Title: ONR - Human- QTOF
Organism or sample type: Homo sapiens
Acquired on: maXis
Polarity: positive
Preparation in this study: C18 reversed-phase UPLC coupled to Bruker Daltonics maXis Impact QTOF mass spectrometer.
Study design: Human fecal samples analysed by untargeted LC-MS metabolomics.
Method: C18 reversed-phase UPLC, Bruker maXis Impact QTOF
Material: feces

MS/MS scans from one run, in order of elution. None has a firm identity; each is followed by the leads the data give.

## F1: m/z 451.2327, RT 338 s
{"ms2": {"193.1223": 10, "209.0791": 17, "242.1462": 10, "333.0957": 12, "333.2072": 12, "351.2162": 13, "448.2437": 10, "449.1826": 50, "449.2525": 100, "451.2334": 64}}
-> Ion formula probably C22H36NaO8+. Another ion of the same compound would help confirm this.

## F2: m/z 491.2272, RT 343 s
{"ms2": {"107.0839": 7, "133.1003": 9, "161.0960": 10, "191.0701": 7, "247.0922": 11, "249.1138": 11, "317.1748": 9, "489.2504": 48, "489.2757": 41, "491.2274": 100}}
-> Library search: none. No formula scored well.

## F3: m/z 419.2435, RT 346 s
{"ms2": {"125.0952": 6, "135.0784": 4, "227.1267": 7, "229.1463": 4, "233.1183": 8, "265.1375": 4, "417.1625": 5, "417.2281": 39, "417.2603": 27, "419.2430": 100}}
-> Ion formula probably C24H35O6+. This scan alone may not settle the call.

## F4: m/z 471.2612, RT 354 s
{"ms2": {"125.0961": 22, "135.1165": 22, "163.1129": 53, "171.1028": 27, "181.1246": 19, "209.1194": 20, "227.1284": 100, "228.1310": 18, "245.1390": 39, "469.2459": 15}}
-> Ion C24H39O9+, likely [M+H]+ of C24H38O9; structure open. Confidence 0.73.
Peaks:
- m/z 245.1390 C12H21O5+
- m/z 227.1284 C12H19O4+
- m/z 171.1028 C9H15O3+
- m/z 163.1129 C11H15O+
- m/z 135.1165 C10H15+
- m/z 125.0961 C8H13O+

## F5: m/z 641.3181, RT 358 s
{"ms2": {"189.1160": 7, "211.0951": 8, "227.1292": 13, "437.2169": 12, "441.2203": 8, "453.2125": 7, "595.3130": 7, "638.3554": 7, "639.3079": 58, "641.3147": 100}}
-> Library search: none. No formula scored well. Mass differences fit CH2O2 to 595.3130.

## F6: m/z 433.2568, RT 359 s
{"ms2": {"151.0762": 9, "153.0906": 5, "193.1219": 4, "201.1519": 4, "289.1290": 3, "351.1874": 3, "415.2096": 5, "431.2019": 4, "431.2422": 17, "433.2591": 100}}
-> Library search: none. No formula scored well.

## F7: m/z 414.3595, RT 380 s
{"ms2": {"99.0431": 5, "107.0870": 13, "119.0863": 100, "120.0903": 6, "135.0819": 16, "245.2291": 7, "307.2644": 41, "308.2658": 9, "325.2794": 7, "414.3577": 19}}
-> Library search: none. Tentative formulas, best first: C24H48NO4+ 0.50. Assuming C24H48NO4+: fragment formulas: 135.0819 C9H11O+, 119.0863 C9H11+, 107.0870 C8H11+, 99.0431 C5H7O2+.

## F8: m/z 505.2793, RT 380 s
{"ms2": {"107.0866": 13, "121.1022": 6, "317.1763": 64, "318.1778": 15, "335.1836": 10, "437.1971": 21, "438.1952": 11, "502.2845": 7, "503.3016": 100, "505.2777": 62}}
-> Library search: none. No formula scored well. By mass alone: 121.1022 C9H13+, 107.0866 C8H11+.

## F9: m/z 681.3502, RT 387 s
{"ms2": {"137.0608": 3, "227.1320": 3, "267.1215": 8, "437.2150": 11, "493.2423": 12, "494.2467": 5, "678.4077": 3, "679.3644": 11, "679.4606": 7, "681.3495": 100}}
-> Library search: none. No formula scored well.

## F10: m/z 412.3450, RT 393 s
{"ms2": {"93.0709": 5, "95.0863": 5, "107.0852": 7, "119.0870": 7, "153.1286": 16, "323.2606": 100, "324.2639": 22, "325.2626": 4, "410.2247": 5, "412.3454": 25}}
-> Ion formula probably C24H46NO4+. Confidence 0.66.
Peaks:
- m/z 412.3454 precursor
- m/z 323.2606 C20H35O3+
- m/z 153.1286 C10H17O+
- m/z 119.0870 C9H11+
- m/z 107.0852 C8H11+
- m/z 95.0863 C7H11+
- m/z 93.0709 C7H9+

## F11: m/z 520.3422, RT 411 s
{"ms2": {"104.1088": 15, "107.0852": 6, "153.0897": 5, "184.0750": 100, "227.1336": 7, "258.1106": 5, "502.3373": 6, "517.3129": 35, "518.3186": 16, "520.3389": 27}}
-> Tentatively the lipid LPC 18:2 (C26H50NO7P, [M+H]+). This scan alone may not settle the call. Confidence 0.53.
Peaks:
- m/z 520.3389 precursor
- m/z 258.1106 C8H21NO6P+
- m/z 107.0852 C8H11+

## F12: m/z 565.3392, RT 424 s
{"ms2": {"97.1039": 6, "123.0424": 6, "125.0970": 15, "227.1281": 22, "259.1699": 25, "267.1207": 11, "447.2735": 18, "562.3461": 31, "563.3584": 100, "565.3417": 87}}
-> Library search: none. No formula scored well. By mass alone: 125.0970 C8H13O+.

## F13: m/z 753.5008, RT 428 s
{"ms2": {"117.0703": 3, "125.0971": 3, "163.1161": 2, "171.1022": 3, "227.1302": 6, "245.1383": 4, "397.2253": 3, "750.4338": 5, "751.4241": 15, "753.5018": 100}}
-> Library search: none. No formula scored well. By mass alone: 125.0971 C8H13O+, 117.0703 C9H9+.

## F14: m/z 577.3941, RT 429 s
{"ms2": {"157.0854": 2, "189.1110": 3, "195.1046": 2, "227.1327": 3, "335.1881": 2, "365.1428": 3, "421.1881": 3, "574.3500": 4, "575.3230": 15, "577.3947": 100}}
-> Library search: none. No formula scored well.

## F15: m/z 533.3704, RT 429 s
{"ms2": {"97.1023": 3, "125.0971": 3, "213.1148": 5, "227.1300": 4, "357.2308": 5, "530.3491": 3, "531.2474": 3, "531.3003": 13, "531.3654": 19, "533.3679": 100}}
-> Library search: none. No formula scored well. By mass alone: 125.0971 C8H13O+, 97.1023 C7H13+.
